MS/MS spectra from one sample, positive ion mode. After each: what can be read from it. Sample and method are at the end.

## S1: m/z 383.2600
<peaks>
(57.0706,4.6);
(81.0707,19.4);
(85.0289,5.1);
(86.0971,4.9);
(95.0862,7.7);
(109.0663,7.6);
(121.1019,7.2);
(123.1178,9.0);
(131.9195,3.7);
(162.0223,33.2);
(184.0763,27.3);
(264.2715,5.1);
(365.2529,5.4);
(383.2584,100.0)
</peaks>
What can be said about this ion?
Small ions: 121.1019 C9H13+, 95.0862 C7H11+, 86.0971 C5H12N+, 85.0289 C4H5O2+, 81.0707 C6H9+, 57.0706 C4H9+. Retention time: 284 s.

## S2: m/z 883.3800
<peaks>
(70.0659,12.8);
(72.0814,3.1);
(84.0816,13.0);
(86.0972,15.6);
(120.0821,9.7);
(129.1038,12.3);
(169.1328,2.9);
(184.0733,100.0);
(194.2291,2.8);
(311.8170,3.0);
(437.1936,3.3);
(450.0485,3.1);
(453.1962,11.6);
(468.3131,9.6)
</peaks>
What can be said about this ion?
Small ions: 86.0972 C5H12N+, 84.0816 C5H10N+, 70.0659 C4H8N+. Retention time: 286 s.

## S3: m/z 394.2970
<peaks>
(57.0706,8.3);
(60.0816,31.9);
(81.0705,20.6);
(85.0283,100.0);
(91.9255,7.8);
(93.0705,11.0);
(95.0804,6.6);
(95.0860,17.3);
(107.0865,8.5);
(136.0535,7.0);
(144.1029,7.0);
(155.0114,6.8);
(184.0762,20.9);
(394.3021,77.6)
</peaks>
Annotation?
Small ions: 95.0860 C7H11+, 93.0705 C7H9+, 85.0283 C4H5O2+, 81.0705 C6H9+, 60.0816 C3H10N+, 57.0706 C4H9+. Candidate ion formulas, none certain: C23H40NO4+, score 0.31; C20H44NO4S+, score 0.09. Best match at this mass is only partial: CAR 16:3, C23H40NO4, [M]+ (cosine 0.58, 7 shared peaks). Retention time: 281 s.

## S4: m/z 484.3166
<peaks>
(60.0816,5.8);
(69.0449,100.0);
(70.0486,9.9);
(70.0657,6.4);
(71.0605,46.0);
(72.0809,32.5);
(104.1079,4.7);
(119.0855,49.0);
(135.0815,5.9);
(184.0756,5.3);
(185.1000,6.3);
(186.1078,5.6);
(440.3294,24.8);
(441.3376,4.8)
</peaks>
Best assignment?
Small ions: 119.0855 C9H11+, 72.0809 C4H10N+, 71.0605 C3H7N2+, 70.0657 C4H8N+, 69.0449 C3H5N2+, 60.0816 C3H10N+. Candidate ion formulas, none certain: C28H42N3O4+, score 0.18. Retention time: 286 s.

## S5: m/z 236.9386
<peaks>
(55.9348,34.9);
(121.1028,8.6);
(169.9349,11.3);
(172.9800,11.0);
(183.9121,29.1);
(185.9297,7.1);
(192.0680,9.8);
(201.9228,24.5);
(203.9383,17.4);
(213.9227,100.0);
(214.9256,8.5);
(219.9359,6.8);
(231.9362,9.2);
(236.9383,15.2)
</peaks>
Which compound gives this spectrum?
Reads as inorganic or metal-containing ion. Retention time: 281 s.

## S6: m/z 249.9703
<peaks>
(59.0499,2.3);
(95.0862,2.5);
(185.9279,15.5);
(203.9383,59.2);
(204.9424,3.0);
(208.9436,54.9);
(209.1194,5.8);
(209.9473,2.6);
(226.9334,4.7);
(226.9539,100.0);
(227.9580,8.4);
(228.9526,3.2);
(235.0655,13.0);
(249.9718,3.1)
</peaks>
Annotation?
Reads as inorganic or metal-containing ion. Retention time: 279 s.

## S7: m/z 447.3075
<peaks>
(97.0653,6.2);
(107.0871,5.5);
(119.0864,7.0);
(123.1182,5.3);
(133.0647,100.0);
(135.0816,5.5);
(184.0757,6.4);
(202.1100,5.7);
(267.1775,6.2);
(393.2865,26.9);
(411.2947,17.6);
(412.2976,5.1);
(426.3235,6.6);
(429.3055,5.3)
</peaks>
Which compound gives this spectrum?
C27H43O5+; most likely C27H42O5 as [M+H]+. No structure assigned. This scan alone may not settle the call. Retention time: 279 s.
Peak formulas, by exact mass: 133.0647 = C9H9O+ | 119.0864 = C9H11+ | 97.0653 = C6H9O+
Chance of each structure for C27H42O5 [M+H]+: O=C(O)CCCCCCCCCCCCCCCCC(=O)OCC=Cc1ccc(O)cc1 (in silico) (0.11) | something else (0.89)

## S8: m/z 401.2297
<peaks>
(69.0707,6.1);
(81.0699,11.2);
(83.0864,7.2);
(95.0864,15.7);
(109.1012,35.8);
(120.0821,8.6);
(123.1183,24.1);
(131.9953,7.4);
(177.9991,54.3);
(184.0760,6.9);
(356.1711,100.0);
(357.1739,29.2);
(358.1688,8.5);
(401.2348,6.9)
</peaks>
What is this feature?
Precursor loses C2H7N to 356.1711. Small ions: 109.1012 C8H13+, 95.0864 C7H11+, 83.0864 C6H11+, 81.0699 C6H9+, 69.0707 C5H9+. Retention time: 282 s.

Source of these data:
Source: Homo sapiens
Instrument: Q Exactive
Preparation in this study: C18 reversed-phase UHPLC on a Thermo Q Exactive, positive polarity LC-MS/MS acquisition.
Material: blood plasma
Method: C18 RP-UHPLC, positive mode, Q Exactive
Title: ONR HumanStudy
MassIVE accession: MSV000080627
